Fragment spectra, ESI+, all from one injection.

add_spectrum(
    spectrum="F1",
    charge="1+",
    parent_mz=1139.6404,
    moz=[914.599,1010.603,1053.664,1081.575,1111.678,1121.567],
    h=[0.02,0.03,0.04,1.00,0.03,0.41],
    annotation=["","","","C56H82KN8O11+ loss of C4H10","",""]
)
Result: Tentatively Aureobasidin A, CCC(C)C1NC(=O)C2CCCN2C(=O)C(Cc2ccccc2)N(C)C(=O)C(Cc2ccccc2)NC(=O)C(C(C)C)N(C)C(=O)C(C(C)CC)OC(=O)C(C(C)(C)O)N(C)C(=O)C(CC(C)C)NC(=O)C(C(C)C)N(C)C1=O or a related isomer (C60H92N8O11, [M+K]+). Another ion of the same compound would help confirm this. (p = 0.54). RT 432 s. Collision energy 35.

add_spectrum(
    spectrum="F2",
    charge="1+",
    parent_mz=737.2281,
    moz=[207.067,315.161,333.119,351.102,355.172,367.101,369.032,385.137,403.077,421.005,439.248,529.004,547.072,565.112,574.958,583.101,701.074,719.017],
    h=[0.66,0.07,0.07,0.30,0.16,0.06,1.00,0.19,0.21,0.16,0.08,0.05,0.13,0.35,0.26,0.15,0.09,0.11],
    annotation=["C11H11O4+","C19H23O4+","C14H21O9+","C24H15O3+","","C17H19O9+","","C14H25O12+","","C17H9O13+","C27H35O5+","C19H13O18+","C24H19O15+ loss of C10H22O3","","","","",""]
)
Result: Ion formula probably C34H41O18+. (p = 0.57). RT 1600 s. Collision energy 35.

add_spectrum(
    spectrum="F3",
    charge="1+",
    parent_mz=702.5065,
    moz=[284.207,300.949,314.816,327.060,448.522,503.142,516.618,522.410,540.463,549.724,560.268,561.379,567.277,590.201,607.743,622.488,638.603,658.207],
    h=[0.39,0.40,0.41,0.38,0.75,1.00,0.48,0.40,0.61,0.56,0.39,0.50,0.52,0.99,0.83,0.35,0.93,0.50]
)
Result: Ion formula probably C38H73NO8P+. Another ion of the same compound would help confirm this. Some main peaks are unassigned, so the spectrum may be mixed. RT 2464 s. Collision energy 35.

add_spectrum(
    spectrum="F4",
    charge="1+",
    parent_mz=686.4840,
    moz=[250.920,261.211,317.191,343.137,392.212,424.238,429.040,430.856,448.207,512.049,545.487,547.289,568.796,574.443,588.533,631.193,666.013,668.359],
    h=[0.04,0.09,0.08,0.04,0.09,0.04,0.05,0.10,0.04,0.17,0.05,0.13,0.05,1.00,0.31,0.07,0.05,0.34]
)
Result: Ion formula probably C38H70O8P+. The selected precursor is its M+1 isotope peak. RT 2494 s. Collision energy 35.

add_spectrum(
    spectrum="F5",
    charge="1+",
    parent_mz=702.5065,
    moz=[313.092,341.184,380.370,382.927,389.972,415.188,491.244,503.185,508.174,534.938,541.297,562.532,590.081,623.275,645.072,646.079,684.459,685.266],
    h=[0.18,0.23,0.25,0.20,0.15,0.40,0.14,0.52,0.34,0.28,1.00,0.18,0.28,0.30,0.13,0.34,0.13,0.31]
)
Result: Ion formula probably C38H73NO8P+. Another ion of the same compound would help confirm this. Some main peaks are unassigned, so the spectrum may be mixed. RT 2497 s. Collision energy 35.

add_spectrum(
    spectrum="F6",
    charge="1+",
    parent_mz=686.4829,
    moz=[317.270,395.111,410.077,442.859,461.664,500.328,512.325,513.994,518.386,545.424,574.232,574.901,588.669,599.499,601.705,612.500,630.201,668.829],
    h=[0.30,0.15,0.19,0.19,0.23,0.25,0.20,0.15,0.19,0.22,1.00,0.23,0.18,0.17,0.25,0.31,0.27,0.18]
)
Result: Ion formula probably C38H70O8P+. The selected precursor is its M+1 isotope peak. RT 2526 s. Collision energy 35.

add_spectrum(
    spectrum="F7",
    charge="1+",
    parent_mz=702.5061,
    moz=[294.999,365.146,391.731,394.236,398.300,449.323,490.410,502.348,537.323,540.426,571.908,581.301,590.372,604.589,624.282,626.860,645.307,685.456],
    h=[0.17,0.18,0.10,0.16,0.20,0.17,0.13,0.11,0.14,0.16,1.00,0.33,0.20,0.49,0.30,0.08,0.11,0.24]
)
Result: Ion formula probably C38H73NO8P+. Another ion of the same compound would help confirm this. Some main peaks are unassigned, so the spectrum may be mixed. RT 2574 s. Collision energy 35.

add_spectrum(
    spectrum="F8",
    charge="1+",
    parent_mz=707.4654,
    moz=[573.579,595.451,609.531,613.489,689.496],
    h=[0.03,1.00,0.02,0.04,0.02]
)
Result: A weak lead: PA 35:3, C38H69O8P, [M+Na]+. Another ion of the same compound would help confirm this. (p = 0.67). RT 2662 s. Collision energy 35.

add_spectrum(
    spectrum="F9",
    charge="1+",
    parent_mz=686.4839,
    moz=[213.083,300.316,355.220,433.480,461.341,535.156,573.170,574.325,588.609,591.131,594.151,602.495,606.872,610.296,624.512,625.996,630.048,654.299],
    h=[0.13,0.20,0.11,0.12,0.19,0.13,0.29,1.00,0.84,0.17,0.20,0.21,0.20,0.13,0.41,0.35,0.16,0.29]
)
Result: Ion formula probably C38H70O8P+. The selected precursor is its M+1 isotope peak. RT 2774 s. Collision energy 35.

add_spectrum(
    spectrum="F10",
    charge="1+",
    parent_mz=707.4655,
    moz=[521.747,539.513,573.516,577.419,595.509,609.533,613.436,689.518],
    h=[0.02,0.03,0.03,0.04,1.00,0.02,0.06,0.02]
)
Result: Ion formula probably C38H69NaO8P+. Another ion of the same compound would help confirm this. Some main peaks are unassigned, so the spectrum may be mixed. RT 2779 s. Collision energy 35.

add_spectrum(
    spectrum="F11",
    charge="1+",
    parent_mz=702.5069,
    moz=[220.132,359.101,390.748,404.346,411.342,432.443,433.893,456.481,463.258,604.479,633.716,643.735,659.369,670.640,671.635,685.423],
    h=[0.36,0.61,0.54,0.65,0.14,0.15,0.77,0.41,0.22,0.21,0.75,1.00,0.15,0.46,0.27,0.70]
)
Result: Ion formula probably C38H73NO8P+. Another ion of the same compound would help confirm this. Some main peaks are unassigned, so the spectrum may be mixed. RT 2779 s. Collision energy 35.

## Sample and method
Source given for the study: Brassica oleracea var. capitata
Acquired on: LTQ-FT (Thermo Fisher Scientific)
Sample: organism: Brassica oleracea var. capitata; tissue: leaf; cultivar: Hatukoi
Study: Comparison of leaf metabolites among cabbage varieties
